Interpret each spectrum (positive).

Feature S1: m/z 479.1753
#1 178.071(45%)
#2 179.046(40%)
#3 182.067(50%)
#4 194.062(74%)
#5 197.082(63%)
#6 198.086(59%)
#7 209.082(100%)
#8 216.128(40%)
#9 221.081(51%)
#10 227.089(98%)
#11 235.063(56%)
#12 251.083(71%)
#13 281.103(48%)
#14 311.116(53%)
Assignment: Composition C20H31O13+; not identified further. This scan alone may not settle the call. Much of the strong signal is not assigned to this ion. It comes off at 2.3 min.

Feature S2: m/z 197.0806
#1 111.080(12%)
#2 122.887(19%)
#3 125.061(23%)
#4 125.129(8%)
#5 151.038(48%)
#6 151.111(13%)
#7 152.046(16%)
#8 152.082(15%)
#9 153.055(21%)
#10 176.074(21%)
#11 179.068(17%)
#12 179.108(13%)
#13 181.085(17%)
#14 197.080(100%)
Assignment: C10H13O4+; most likely C10H12O4 as [M+H]+. No structure assigned. It comes off at 2.3 min.
Chance of each structure for C10H12O4 [M+H]+: 7-(2-hydroxypropyl)-1,3-benzodioxol-5-ol, CC(O)Cc1cc(O)cc2c1OCO2: 0.17; 6-methoxy-3,4-dihydro-2H-chromene-2,7-diol, COc1cc2c(cc1O)OC(O)CC2: 0.11; none of these: 0.72
Peaks: m/z 197.080 C10H13O4+ precursor; m/z 179.068 C10H11O3+ (loss of H2O); m/z 153.055 C8H9O3+ (loss of C2H4O); m/z 151.038 C8H7O3+ (loss of C2H6O); m/z 111.080 C7H11O+ (loss of C3H2O3)

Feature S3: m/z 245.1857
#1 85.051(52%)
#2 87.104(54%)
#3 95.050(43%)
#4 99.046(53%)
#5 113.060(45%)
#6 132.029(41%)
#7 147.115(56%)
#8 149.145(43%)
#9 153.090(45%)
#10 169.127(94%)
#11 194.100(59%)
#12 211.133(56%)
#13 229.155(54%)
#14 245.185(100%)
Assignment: Composition C12H25N2O3+; not identified further. This scan alone may not settle the call. Much of the strong signal is not assigned to this ion. It comes off at 2.3 min.

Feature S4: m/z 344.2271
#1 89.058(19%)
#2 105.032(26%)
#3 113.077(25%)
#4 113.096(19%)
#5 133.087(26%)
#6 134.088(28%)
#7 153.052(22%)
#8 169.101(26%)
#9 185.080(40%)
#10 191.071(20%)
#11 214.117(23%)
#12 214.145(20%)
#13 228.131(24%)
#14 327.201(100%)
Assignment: Composition C14H34NO8+; not identified further. This scan alone may not settle the call. It comes off at 2.4 min.

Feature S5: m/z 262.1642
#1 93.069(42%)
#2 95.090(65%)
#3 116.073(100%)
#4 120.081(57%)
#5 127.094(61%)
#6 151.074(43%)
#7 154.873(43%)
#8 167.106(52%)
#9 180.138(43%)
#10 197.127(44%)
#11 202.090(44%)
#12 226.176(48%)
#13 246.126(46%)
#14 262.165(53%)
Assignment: Best ion formula, uncertain: C12H24NO5+. The call may need more than this one scan. Much of the strong signal is not assigned to this ion. It comes off at 2.4 min.

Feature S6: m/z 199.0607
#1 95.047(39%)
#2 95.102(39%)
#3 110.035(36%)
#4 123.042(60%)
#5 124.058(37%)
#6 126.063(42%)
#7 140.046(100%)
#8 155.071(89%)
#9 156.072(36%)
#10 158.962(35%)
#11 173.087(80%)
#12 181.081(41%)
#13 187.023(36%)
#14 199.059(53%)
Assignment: Tentatively Syringic acid, COc1cc(C(=O)O)cc(OC)c1O or a related isomer (C9H10O5, [M+H]+). Much of the strong signal is not assigned to this ion. It comes off at 2.4 min.

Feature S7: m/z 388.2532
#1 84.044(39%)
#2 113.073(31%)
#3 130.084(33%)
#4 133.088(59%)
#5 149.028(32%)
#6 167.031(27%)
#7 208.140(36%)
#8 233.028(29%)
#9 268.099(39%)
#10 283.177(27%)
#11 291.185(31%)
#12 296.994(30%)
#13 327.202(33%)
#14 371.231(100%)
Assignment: Best ion formula, uncertain: C16H38NO9+. This scan alone may not settle the call. Much of the strong signal is not assigned to this ion. It comes off at 2.4 min.

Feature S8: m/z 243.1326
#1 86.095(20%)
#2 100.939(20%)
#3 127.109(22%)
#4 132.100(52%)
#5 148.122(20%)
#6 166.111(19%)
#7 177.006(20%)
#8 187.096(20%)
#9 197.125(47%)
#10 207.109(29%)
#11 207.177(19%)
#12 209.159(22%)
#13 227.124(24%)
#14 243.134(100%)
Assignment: Composition C11H19N2O4+; not identified further. This scan alone may not settle the call. It comes off at 2.5 min.

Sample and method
Sample origin: Homo sapiens
Instrument: maXis
Sample: material: skin swab, Face; clinical group: healthy; treatment: personal products resumed; method: C18 positive ESI, maXis Q-TOF; time: week 8
Title: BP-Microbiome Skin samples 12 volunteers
